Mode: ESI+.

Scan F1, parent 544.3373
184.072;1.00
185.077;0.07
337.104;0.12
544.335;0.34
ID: A weak lead: LPC 20:4, C28H50NO7P, [M+H]+. Estimated probability 0.52. tR 5.6 min.
Annotated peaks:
- 544.335 C28H51NO7P+ precursor
- 184.072 C5H15NO4P+

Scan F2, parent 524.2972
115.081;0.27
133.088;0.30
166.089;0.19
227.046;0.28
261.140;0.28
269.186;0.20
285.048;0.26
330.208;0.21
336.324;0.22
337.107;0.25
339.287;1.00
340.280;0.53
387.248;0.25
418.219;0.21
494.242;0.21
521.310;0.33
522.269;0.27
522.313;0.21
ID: A weak lead: LPS 18:1, C24H46NO9P, [M+H]+. Estimated probability 0.58. tR 5.8 min.
Annotated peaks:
- 418.219 C16H37NO9P+ (C8H10 lost)
- 387.248 C17H40O7P+ (C7H7NO2 lost)
- 339.287 C21H39O3+ (C3H8NO6P lost)
- 337.107 C13H22O8P+ (C11H25NO lost)
- 336.324 C22H42NO+ (C2H5O8P lost)
- 330.208 C13H33NO6P+ (C11H14O3 lost)
- 269.186 C12H30O4P+
- 227.046 C10H12O4P+

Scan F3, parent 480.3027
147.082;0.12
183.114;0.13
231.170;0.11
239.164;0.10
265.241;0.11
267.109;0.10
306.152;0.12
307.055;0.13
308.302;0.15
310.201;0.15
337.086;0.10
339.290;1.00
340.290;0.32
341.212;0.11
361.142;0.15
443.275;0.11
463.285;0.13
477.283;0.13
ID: A weak lead: LPE 18:1, C23H46NO7P, [M+H]+. A better scan would help confirm this. Estimated probability 0.68. tR 5.8 min.
Annotated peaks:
- 463.285 C23H44O7P+ (NH3 lost)
- 341.212 C15H34O6P+ (C8H13NO lost)
- 339.290 C21H39O3+ (C2H8NO4P lost)
- 239.164 C14H23O3+
- 183.114 C7H20O3P+
- 147.082 C10H11O+

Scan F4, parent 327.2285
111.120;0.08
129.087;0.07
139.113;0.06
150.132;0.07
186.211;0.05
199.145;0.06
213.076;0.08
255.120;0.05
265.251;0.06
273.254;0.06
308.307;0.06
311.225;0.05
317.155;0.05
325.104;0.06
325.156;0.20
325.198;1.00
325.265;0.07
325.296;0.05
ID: Ion formula C20H32NaO2+; adduct and structure open. Another ion of the same compound would help confirm this. Some main peaks are unassigned, so the spectrum may be mixed. tR 7.3 min.

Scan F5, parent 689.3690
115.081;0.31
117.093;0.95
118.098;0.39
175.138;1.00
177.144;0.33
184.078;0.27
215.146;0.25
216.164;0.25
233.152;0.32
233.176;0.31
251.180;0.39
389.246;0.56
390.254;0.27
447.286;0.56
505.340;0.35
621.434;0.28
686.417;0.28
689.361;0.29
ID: Fragments with one fitting formula: 117.093 C6H13O2+. No confident formula. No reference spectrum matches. tR 8.1 min.

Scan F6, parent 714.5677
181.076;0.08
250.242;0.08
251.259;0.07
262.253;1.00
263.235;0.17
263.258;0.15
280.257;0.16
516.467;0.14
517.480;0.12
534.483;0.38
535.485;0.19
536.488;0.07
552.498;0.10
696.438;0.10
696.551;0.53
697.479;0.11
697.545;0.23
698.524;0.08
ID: Precursor loses NH3 to 697.545. No confident formula. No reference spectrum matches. tR 8.5 min.

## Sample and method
Organism or sample type: Homo sapiens
MS platform: maXis
Run details: extract: 80% methanol; clinical group: deceased; treatment: decomposition of donor body outdoors; material: skin swab; method: reverse phase C18, positive ESI, maXis II
Title: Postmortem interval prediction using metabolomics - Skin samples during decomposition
